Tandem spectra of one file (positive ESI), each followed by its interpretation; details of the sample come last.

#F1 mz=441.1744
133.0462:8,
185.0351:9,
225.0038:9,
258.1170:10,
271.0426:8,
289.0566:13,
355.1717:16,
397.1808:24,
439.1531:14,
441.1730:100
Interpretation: Tentative composition C19H30NaO10+. A better scan would help confirm this. Observed at 156 s.

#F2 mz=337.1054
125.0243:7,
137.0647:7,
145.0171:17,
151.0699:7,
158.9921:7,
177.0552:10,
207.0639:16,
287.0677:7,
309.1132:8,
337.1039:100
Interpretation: Tentative composition C18H18NaO5+. A better scan would help confirm this. Observed at 158 s.

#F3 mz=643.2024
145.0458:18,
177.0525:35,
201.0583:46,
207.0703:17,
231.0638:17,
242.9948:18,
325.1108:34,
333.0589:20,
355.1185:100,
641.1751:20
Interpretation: The ion is C32H35O14+. Another ion of the same compound would help confirm this. Observed at 159 s.

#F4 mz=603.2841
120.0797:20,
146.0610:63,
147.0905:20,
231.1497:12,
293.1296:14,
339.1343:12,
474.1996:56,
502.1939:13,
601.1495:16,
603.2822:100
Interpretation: Peaks explained: 339.1343 C19H19N2O4+, 293.1296 C18H17N2O2+, 231.1497 C14H19N2O+, 146.0610 C9H8NO+. Likely formula C33H38N4O7 ([M+H]+, ion C33H39N4O7+). Confidence 0.80. Observed at 163 s.

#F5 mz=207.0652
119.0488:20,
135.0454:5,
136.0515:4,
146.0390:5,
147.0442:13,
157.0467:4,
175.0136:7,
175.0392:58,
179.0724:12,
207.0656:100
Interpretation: [M+H-H2O]+ of C11H12O5, probably Sinapic acid, COc1cc(C=CC(=O)O)cc(OC)c1O. A better scan would help confirm this. Confidence 0.83. Observed at 169 s.
Structure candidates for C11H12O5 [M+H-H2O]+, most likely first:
83% Sinapic acid, COc1cc(C=CC(=O)O)cc(OC)c1O
17% not listed

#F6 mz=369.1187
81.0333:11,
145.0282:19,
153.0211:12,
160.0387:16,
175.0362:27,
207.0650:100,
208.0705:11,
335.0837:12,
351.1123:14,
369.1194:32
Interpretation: Assigned ions: 207.0650 C11H11O4+, 145.0282 C9H5O2+, 81.0333 C5H5O+. Tentative composition C17H21O9+. Confidence 0.60. Observed at 170 s.

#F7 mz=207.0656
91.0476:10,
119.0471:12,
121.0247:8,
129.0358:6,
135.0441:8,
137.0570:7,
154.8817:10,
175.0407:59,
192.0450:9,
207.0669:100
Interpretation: The ion is C11H11O4+. Observed at 171 s.

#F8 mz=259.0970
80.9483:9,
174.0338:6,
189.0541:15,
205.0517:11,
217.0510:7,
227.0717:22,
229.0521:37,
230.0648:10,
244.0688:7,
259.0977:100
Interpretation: The ion is C15H15O4+. Observed at 173 s.

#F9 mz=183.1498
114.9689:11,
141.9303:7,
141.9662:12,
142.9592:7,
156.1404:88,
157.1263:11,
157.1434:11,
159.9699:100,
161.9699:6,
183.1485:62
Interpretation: The ion is C10H19N2O+. A better scan would help confirm this. Some main peaks are unassigned, so the spectrum may be mixed. Observed at 173 s.

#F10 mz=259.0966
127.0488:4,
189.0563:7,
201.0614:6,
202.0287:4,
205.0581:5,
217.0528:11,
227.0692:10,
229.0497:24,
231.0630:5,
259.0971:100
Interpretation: Likely Xanthoxyletin, COc1c2c(cc3oc(=O)ccc13)OC(C)(C)C=C2 or a close isomer (C15H14O4, [M+H]+). Observed at 176 s.

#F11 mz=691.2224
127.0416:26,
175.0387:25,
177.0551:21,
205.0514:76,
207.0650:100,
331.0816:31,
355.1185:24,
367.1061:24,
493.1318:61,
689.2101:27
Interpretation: Likely formula C31H40O16 ([M+Na]+, ion C31H40NaO16+). Another ion of the same compound would help confirm this. Confidence 0.89. Observed at 177 s.

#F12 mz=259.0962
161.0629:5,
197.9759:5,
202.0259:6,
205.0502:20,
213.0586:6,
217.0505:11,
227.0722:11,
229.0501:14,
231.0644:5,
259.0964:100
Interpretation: Assigned ions: 231.0644 C13H11O4+, 229.0501 C13H9O4+, 217.0505 C12H9O4+, 205.0502 C11H9O4+. Likely formula C15H14O4 ([M+H]+, ion C15H15O4+). Observed at 178 s.

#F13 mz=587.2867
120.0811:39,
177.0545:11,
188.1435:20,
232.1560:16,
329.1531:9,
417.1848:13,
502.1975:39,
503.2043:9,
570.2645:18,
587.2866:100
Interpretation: Fragments: 502.1975 C28H28N3O6+, 417.1848 C30H25O2+, 329.1531 C23H21O2+, 188.1435 C13H18N+, 177.0545 C10H9O3+, 120.0811 C8H10N+. Likely formula C33H38N4O6 ([M+H]+, ion C33H39N4O6+). Confidence 0.85. Observed at 179 s.

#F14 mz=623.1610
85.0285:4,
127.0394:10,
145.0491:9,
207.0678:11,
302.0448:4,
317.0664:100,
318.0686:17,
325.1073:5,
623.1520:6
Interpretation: Peaks explained: 325.1073 C19H17O5+, 317.0664 C16H13O7+, 145.0491 C6H9O4+, 127.0394 C6H7O3+. Tentatively COc1cc(-c2oc3cc(O)cc(O)c3c(=O)c2OC2OC(COC(=O)CC(C)(O)CC(=O)O)C(O)C(O)C2O)ccc1O or a related isomer (C28H30O16, [M+H]+). Confidence 0.56. Observed at 180 s.
Structure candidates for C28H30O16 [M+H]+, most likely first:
56% COc1cc(-c2oc3cc(O)cc(O)c3c(=O)c2OC2OC(COC(=O)CC(C)(O)CC(=O)O)C(O)C(O)C2O)ccc1O
44% not listed

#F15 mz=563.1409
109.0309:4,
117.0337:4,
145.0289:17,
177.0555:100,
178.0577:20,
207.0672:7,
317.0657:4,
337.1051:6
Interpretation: Likely formula C26H26O14 ([M+H]+, ion C26H27O14+). A better scan would help confirm this. Confidence 0.82. Observed at 181 s.
Structure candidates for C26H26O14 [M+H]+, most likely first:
8% COc1cc(C=CC(=O)C(O)(C(=O)O)C(O)(C(=O)O)C(=O)C=Cc2cc(OC)c(O)c(OC)c2)cc(OC)c1O
6% COc1cc(C=CC(=O)OC(C(=O)O)C(OC(=O)C=Cc2cc(OC)c(O)c(OC)c2)C(=O)O)cc(OC)c1O (in silico)
86% not listed

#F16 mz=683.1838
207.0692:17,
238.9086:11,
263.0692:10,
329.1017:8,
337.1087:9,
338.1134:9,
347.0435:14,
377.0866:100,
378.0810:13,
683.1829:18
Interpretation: Fragments: 377.0866 C18H17O9+, 337.1087 C20H17O5+. Tentative composition C30H35O18+. Confidence 0.81. Observed at 181 s.

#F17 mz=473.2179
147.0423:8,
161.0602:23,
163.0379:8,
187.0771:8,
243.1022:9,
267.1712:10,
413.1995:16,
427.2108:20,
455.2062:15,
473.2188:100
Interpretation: Tentative composition C26H33O8+. A better scan would help confirm this. Observed at 182 s.

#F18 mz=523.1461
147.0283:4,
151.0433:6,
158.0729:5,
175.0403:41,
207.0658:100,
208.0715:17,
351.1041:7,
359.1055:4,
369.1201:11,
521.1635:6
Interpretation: Tentative composition C24H27O13+. A better scan would help confirm this. Confidence 0.79. Observed at 184 s.

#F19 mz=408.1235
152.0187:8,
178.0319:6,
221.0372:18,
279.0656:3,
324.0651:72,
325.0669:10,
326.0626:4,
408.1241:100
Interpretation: Likely formula C18H21N3O6S ([M+H]+, ion C18H22N3O6S+). A better scan would help confirm this. Confidence 0.85. Observed at 184 s.

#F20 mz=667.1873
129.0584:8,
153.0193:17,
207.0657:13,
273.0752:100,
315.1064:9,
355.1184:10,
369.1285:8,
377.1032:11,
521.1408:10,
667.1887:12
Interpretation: Likely formula C30H34O17 ([M+H]+, ion C30H35O17+). A better scan would help confirm this. Confidence 0.78. Observed at 187 s.
Structure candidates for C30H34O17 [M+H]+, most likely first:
27% 6''-O-Malonylnaringin, CC1OC(OC2C(Oc3cc(O)c4c(c3)OC(c3ccc(O)cc3)CC4=O)OC(COC(=O)CC(=O)O)C(O)C2O)C(O)C(O)C1O
73% not listed

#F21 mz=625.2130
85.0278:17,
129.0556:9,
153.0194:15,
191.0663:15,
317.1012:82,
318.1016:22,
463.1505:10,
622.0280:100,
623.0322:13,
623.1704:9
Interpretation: Main product ions: 317.1012 C17H17O6+, 85.0278 C4H5O2+. The ion is C29H37O15+. Some main peaks are unassigned, so the spectrum may be mixed. Observed at 191 s.

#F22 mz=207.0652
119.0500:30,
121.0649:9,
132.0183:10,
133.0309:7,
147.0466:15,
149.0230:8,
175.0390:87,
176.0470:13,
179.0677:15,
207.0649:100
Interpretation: [M+H-H2O]+ of C11H12O5; best candidate, uncertain: Sinapic acid, COc1cc(C=CC(=O)O)cc(OC)c1O. A better scan would help confirm this. Confidence 0.61. Observed at 192 s.
Structure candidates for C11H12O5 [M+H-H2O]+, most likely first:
61% Sinapic acid, COc1cc(C=CC(=O)O)cc(OC)c1O
39% not listed

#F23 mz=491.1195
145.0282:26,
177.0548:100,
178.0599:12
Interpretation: The ion is C23H23O12+. A better scan would help confirm this. Confidence 0.94. Observed at 196 s.

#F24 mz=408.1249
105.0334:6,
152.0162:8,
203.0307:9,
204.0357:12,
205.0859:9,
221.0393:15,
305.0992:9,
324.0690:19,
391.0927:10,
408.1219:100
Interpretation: Likely formula C18H21N3O6S ([M+H]+, ion C18H22N3O6S+). A better scan would help confirm this. Confidence 0.80. Observed at 197 s.

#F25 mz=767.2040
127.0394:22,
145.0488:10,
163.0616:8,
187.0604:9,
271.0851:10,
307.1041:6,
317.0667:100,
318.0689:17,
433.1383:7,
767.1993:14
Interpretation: Likely formula C34H38O20 ([M+H]+, ion C34H39O20+). Confidence 0.86. Observed at 199 s.
Structure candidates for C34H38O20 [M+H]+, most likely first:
11% COc1cc(-c2oc3cc(O)cc(O)c3c(=O)c2OC2OC(COC(=O)CC(C)(O)CC(=O)O)C(O)C(O)C2OC2OC(C)C(=O)C(O)C2O)ccc1O (in silico)
89% not listed

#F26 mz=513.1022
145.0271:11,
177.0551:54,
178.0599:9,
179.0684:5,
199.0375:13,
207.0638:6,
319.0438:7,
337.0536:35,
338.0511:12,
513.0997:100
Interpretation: Tentative composition C23H22NaO12+. A better scan would help confirm this. Confidence 0.83. Observed at 199 s.

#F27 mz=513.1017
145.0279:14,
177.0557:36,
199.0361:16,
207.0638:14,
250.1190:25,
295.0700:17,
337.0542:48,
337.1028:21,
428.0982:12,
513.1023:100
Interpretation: Tentative composition C23H22NaO12+. A better scan would help confirm this. Observed at 200 s.

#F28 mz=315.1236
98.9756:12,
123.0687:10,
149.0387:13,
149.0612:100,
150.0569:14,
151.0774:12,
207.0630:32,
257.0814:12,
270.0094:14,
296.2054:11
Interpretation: Tentative composition C18H19O5+. A better scan would help confirm this. Observed at 200 s.

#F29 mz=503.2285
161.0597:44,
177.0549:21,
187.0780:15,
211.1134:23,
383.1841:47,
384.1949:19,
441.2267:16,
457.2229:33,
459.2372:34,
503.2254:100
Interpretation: Tentative composition C27H35O9+. A better scan would help confirm this. Observed at 201 s.

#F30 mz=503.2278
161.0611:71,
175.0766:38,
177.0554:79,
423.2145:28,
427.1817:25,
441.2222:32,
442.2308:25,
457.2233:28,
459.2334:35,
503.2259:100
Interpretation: Tentative composition C27H35O9+. A better scan would help confirm this. Observed at 202 s.

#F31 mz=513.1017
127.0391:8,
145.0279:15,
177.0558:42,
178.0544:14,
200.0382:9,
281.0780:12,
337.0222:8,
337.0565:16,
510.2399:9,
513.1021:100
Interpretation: Tentative composition C23H22NaO12+. A better scan would help confirm this. Observed at 204 s.

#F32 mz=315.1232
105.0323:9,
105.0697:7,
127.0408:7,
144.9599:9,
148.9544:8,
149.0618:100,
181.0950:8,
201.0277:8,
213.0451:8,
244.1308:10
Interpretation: Tentative composition C18H19O5+. A better scan would help confirm this. Some main peaks are unassigned, so the spectrum may be mixed. Observed at 204 s.

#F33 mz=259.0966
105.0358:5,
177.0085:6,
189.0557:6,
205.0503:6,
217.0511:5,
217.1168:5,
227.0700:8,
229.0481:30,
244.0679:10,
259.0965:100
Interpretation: Main product ions: 227.0700 C14H11O3+, 205.0503 C11H9O4+, 189.0557 C11H9O3+. Likely formula C15H14O4 ([M+H]+, ion C15H15O4+). Observed at 208 s.

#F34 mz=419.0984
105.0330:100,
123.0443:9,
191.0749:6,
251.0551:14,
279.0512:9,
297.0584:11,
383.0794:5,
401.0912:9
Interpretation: Tentative composition C20H19O10+. A better scan would help confirm this. Confidence 0.79. Observed at 208 s.

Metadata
Organism: Citrus sinensis
Mass spectrometer: maXis 4G
Preparation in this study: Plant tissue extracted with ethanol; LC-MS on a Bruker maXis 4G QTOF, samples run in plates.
Genotype: rootstock: Swingle
Hlb disease rating: 4
Health: Sick
Material: Budwood
Strain: Valencia
Data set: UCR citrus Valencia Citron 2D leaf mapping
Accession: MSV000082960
